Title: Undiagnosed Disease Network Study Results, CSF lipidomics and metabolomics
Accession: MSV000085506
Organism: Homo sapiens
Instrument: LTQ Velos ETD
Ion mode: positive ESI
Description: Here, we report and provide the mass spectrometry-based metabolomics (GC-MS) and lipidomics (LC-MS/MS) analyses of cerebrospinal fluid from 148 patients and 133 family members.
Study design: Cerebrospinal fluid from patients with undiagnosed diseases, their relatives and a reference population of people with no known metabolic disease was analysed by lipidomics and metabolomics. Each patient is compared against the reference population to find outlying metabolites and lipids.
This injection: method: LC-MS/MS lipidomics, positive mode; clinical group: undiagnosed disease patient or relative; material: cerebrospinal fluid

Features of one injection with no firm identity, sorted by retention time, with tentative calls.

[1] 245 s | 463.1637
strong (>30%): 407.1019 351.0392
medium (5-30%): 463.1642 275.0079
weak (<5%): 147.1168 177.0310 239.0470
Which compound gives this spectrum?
Mass differences fit C4H8 to 407.1019. Formula candidates: C20H33O8P2+ 0.32. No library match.

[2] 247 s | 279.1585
strong (>30%): 149.0231 [C8H5O3+]
weak (<5%): 260.8600 123.1161 [C9H15+] 109.1011 95.0847 129.0548 215.0966
Annotation?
Tentatively Dibutyl phthalate, CCCCOC(=O)c1ccccc1C(=O)OCCCC or a related isomer (C16H22O4, [M+H]+). Class: Benzene and substituted derivatives. Estimated probability 0.52.
Candidates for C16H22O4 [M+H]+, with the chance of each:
- 0.52 Dibutyl phthalate, CCCCOC(=O)c1ccccc1C(=O)OCCCC
- 0.07 Diisobutyl phthalate, CC(C)COC(=O)c1ccccc1C(=O)OCC(C)C
- 0.05 MEHP, CCCCC(CC)COC(=O)c1ccccc1C(=O)O
- 0.36 something else

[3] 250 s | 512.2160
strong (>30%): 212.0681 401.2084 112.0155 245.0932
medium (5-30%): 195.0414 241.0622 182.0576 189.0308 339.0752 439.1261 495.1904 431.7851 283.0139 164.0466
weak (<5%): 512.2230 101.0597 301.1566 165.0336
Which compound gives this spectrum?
Formula candidates: C21H40NO9P2+ 0.87. Under C21H40NO9P2+: fragment formulas: 495.1904 C21H37O9P2+, 439.1261 C17H29O9P2+, 401.2084 C20H34O6P+, 339.0752 C12H21O7P2+, 283.0139 C8H13O7P2+, 245.0932 C11H18O4P+, 241.0622 C11H14O4P+, 212.0681 C6H15NO5P+, 195.0414 C6H12O5P+, 189.0308 C7H10O4P+, 182.0576 C5H13NO4P+, 164.0466 C5H11NO3P+. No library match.

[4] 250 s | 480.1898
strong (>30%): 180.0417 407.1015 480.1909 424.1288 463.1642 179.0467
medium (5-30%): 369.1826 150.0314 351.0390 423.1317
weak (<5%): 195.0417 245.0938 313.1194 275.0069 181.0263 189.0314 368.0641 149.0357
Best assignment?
Mass differences fit NH3 to 463.1642, C4H8 to 424.1288. Formula candidates: C20H36NO8P2+ 0.47. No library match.

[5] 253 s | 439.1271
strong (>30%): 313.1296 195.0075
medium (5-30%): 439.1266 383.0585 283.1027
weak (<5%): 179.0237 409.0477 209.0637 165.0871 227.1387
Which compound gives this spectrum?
Formula candidates: C18H23N4O7S+ 0.34. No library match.

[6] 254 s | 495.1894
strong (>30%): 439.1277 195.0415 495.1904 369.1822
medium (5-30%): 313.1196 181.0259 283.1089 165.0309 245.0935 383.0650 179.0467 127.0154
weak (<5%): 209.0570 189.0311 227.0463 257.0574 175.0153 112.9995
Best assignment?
Mass differences fit C4H8 to 439.1277. Formula candidates: C21H37O9P2+ 0.68. If right, neutral C21H36O9P2, [M+H]+. Under C21H37O9P2+: peaks explained: 439.1277 C17H29O9P2+, 383.0650 C13H21O9P2+, 369.1822 C19H30O5P+, 313.1196 C15H22O5P+, 283.1089 C14H20O4P+, 245.0935 C11H18O4P+, 209.0570 C7H14O5P+, 195.0415 C6H12O5P+, 181.0259 C5H10O5P+, 179.0467 C6H12O4P+, 165.0309 C5H10O4P+, 127.0154 C2H8O4P+. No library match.

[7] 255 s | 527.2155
strong (>30%): 227.0678 [C7H16O6P+] 401.2085 [C20H34O6P+] 127.0153 [C2H8O4P+] 245.0935 [C11H18O4P+]
medium (5-30%): 241.0623 [C11H14O4P+] 189.0310 [C7H10O4P+] 197.0571 [C6H14O5P+] 179.0467 [C6H12O4P+]
weak (<5%): 101.0594 301.1557 527.2164 [C22H41O10P2+ (precursor)] 345.1460 297.1250 371.1986 315.1355
Which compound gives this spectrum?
Ion C22H41O10P2+, likely [M+H]+ of C22H40O10P2; structure open. Estimated probability 0.81.
Candidates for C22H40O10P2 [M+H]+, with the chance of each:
- 0.14 COP(=O)(OC)OCC(CO)(CO)COP(=O)(OC)Oc1ccc(C(C)(C)C)cc1C(C)(C)C (in silico)
- 0.86 something else

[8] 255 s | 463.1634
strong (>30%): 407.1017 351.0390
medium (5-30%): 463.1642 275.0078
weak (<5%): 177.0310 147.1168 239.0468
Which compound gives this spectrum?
Mass differences fit C4H8 to 407.1017. Formula candidates: C20H33O8P2+ 0.43; C25H29NaO5P+ 0.08. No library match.

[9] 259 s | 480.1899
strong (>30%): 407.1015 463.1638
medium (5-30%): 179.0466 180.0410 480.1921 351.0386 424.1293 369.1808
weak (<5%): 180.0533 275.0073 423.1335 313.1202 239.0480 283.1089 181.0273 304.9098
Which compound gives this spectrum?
Mass differences fit NH3 to 463.1638, C4H8 to 424.1293. No confident formula. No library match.

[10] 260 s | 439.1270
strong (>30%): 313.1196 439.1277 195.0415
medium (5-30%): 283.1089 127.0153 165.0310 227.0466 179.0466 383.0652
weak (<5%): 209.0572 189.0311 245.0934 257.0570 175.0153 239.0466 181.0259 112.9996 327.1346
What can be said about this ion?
Formula candidates: C17H29O9P2+ 0.57; C22H25NaO6P+ 0.30. If right, neutral C17H28O9P2, [M+H]+. Under C17H29O9P2+: main product ions: 383.0652 C13H21O9P2+, 313.1196 C15H22O5P+, 283.1089 C14H20O4P+, 257.0570 C11H14O5P+, 245.0934 C11H18O4P+, 227.0466 C10H12O4P+, 209.0572 C7H14O5P+, 195.0415 C6H12O5P+, 189.0311 C7H10O4P+, 179.0466 C6H12O4P+, 165.0310 C5H10O4P+, 127.0153 C2H8O4P+. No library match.

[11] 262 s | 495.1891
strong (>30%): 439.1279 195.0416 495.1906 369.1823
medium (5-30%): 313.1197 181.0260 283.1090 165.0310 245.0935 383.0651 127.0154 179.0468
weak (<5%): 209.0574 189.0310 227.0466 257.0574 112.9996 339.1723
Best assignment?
Mass differences fit C4H8 to 439.1279. Formula candidates: C21H37O9P2+ 0.71. If right, neutral C21H36O9P2, [M+H]+. Under C21H37O9P2+: fragment formulas: 439.1279 C17H29O9P2+, 383.0651 C13H21O9P2+, 369.1823 C19H30O5P+, 313.1197 C15H22O5P+, 283.1090 C14H20O4P+, 245.0935 C11H18O4P+, 209.0574 C7H14O5P+, 195.0416 C6H12O5P+, 181.0260 C5H10O5P+, 179.0468 C6H12O4P+, 165.0310 C5H10O4P+, 127.0154 C2H8O4P+. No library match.

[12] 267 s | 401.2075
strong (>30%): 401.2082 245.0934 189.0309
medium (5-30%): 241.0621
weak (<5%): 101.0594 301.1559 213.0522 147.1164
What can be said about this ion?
Formula candidates: C20H34O6P+ 0.57; C25H30NaO3+ 0.08. Under C20H34O6P+: fragment formulas: 245.0934 C11H18O4P+, 241.0621 C11H14O4P+, 189.0309 C7H10O4P+, 101.0594 C5H9O2+. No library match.

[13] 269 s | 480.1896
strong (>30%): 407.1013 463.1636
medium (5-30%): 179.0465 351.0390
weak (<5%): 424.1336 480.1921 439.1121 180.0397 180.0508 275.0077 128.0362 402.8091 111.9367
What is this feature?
Mass differences fit NH3 to 463.1636. No confident formula. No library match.

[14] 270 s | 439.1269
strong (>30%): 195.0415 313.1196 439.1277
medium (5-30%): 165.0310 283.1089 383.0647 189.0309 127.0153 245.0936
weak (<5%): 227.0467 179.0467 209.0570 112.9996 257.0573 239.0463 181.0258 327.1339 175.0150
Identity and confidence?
Formula candidates: C17H29O9P2+ 0.57; C22H25NaO6P+ 0.32. If right, neutral C17H28O9P2, [M+H]+. Under C17H29O9P2+: peaks explained: 383.0647 C13H21O9P2+, 313.1196 C15H22O5P+, 283.1089 C14H20O4P+, 245.0936 C11H18O4P+, 227.0467 C10H12O4P+, 195.0415 C6H12O5P+, 189.0309 C7H10O4P+, 179.0467 C6H12O4P+, 165.0310 C5H10O4P+, 127.0153 C2H8O4P+. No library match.

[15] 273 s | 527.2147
strong (>30%): 227.0677 [C7H16O6P+] 401.2083 [C20H34O6P+] 127.0153 [C2H8O4P+] 245.0935 [C11H18O4P+]
medium (5-30%): 241.0622 [C11H14O4P+] 189.0309 [C7H10O4P+] 197.0570 [C6H14O5P+] 179.0466 [C6H12O4P+]
weak (<5%): 101.0594 527.2155 [C22H41O10P2+ (precursor)] 301.1561 345.1465 297.1244 315.1345
What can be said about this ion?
Ion C22H41O10P2+, likely [M+H]+ of C22H40O10P2; structure open. Estimated probability 0.81.
Candidates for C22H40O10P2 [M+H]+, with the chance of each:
- 0.14 COP(=O)(OC)OCC(CO)(CO)COP(=O)(OC)Oc1ccc(C(C)(C)C)cc1C(C)(C)C (in silico)
- 0.86 something else

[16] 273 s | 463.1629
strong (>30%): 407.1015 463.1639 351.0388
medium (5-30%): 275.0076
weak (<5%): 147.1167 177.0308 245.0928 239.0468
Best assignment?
Mass differences fit C4H8 to 407.1015. Formula candidates: C20H33O8P2+ 0.42; C25H29NaO5P+ 0.08. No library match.

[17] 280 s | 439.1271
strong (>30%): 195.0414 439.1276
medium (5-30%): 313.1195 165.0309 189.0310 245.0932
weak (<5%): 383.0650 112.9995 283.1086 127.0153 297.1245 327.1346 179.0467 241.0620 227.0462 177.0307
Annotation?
Formula candidates: C17H29O9P2+ 0.59. If right, neutral C17H28O9P2, [M+H]+. Under C17H29O9P2+: peaks explained: 383.0650 C13H21O9P2+, 313.1195 C15H22O5P+, 245.0932 C11H18O4P+, 195.0414 C6H12O5P+, 189.0310 C7H10O4P+, 165.0309 C5H10O4P+. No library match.

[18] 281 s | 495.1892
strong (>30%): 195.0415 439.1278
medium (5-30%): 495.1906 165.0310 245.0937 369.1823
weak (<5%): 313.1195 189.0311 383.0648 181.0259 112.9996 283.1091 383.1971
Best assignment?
Mass differences fit C4H8 to 439.1278. Formula candidates: C21H37O9P2+ 0.78. If right, neutral C21H36O9P2, [M+H]+. Under C21H37O9P2+: assigned ions: 439.1278 C17H29O9P2+, 369.1823 C19H30O5P+, 313.1195 C15H22O5P+, 245.0937 C11H18O4P+, 195.0415 C6H12O5P+, 189.0311 C7H10O4P+, 165.0310 C5H10O4P+. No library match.

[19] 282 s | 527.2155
strong (>30%): 227.0678 [C7H16O6P+] 401.2085 [C20H34O6P+] 127.0154 [C2H8O4P+] 245.0935 [C11H18O4P+]
medium (5-30%): 241.0624 [C11H14O4P+] 189.0310 [C7H10O4P+] 197.0571 [C6H14O5P+] 179.0467 [C6H12O4P+]
weak (<5%): 101.0594 [C5H9O2+] 301.1559 345.1455 527.2164 [C22H41O10P2+ (precursor)] 297.1245 371.1985 496.1921 440.1341 315.1344
Best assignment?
Ion C22H41O10P2+, likely [M+H]+ of C22H40O10P2; structure open. Estimated probability 0.81.
Candidates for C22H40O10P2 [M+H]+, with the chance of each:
- 0.14 COP(=O)(OC)OCC(CO)(CO)COP(=O)(OC)Oc1ccc(C(C)(C)C)cc1C(C)(C)C (in silico)
- 0.86 something else

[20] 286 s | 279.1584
strong (>30%): 149.0231 [C8H5O3+] 223.0750
medium (5-30%): 251.0700 195.0806 [C14H11O+ (C2H12O3 lost)] 233.0592
weak (<5%): 109.1006 167.0856 137.0966 261.2183 123.1172 121.1018 223.1272 95.0854 206.9629 152.0015
Annotation?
Ion C16H23O4+, likely [M+H]+ of C16H22O4; structure open. Estimated probability 0.90.
Candidates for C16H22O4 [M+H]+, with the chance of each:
- 0.30 Dibutyl phthalate, CCCCOC(=O)c1ccccc1C(=O)OCCCC
- 0.07 Diisobutyl phthalate, CC(C)COC(=O)c1ccccc1C(=O)OCC(C)C
- 0.05 MEHP, CCCCC(CC)COC(=O)c1ccccc1C(=O)O
- 0.58 something else

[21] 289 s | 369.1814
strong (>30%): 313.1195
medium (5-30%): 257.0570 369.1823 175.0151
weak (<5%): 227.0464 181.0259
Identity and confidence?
Mass differences fit C4H8 to 313.1195. Formula candidates: C19H30O5P+ 0.69; C24H26NaO2+ 0.16. If right, neutral C19H29O5P, [M+H]+. Under C19H30O5P+: assigned ions: 313.1195 C15H22O5P+, 257.0570 C11H14O5P+, 175.0151 C6H8O4P+. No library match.

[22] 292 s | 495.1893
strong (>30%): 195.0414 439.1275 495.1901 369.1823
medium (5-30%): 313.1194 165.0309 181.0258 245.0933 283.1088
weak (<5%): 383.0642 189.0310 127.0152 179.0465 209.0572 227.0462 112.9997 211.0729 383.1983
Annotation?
Mass differences fit C4H8 to 439.1275. Formula candidates: C21H37O9P2+ 0.85. If right, neutral C21H36O9P2, [M+H]+. Under C21H37O9P2+: main product ions: 439.1275 C17H29O9P2+, 383.0642 C13H21O9P2+, 369.1823 C19H30O5P+, 313.1194 C15H22O5P+, 283.1088 C14H20O4P+, 245.0933 C11H18O4P+, 195.0414 C6H12O5P+, 189.0310 C7H10O4P+, 181.0258 C5H10O5P+, 165.0309 C5H10O4P+, 127.0152 C2H8O4P+. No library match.

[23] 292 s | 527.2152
strong (>30%): 227.0678 [C7H16O6P+] 401.2084 [C20H34O6P+] 127.0153 [C2H8O4P+] 245.0935 [C11H18O4P+]
medium (5-30%): 241.0624 [C11H14O4P+] 189.0310 [C7H10O4P+] 197.0571 [C6H14O5P+] 179.0467 [C6H12O4P+]
weak (<5%): 101.0594 301.1561 527.2148 [C22H41O10P2+ (precursor)] 345.1460 297.1241 371.1976 313.1560 315.1353
What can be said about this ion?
Ion C22H41O10P2+, likely [M+H]+ of C22H40O10P2; structure open. Estimated probability 0.81.
Candidates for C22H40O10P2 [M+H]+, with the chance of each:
- 0.14 COP(=O)(OC)OCC(CO)(CO)COP(=O)(OC)Oc1ccc(C(C)(C)C)cc1C(C)(C)C (in silico)
- 0.86 something else

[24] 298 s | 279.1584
strong (>30%): 149.0230 [C8H5O3+]
weak (<5%): 261.2202 279.1574 [C16H23O4+ (precursor)] 260.8601 95.0850 109.1005 223.0739 137.0964 121.1017 240.7999 130.0662 109.9136 160.1172
Which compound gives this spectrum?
Tentatively Dibutyl phthalate, CCCCOC(=O)c1ccccc1C(=O)OCCCC or a related isomer (C16H22O4, [M+H]+). Estimated probability 0.51.
Candidates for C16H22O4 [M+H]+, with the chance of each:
- 0.51 Dibutyl phthalate, CCCCOC(=O)c1ccccc1C(=O)OCCCC
- 0.07 Diisobutyl phthalate, CC(C)COC(=O)c1ccccc1C(=O)OCC(C)C
- 0.05 MEHP, CCCCC(CC)COC(=O)c1ccccc1C(=O)O
- 0.37 something else

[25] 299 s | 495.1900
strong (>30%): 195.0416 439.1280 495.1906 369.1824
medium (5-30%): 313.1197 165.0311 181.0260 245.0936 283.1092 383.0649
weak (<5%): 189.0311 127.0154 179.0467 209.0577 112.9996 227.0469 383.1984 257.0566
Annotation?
Mass differences fit C4H8 to 439.1280. Formula candidates: C21H37O9P2+ 0.81. If right, neutral C21H36O9P2, [M+H]+. Under C21H37O9P2+: fragment formulas: 439.1280 C17H29O9P2+, 383.0649 C13H21O9P2+, 369.1824 C19H30O5P+, 313.1197 C15H22O5P+, 283.1092 C14H20O4P+, 245.0936 C11H18O4P+, 195.0416 C6H12O5P+, 189.0311 C7H10O4P+, 181.0260 C5H10O5P+, 165.0311 C5H10O4P+. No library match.
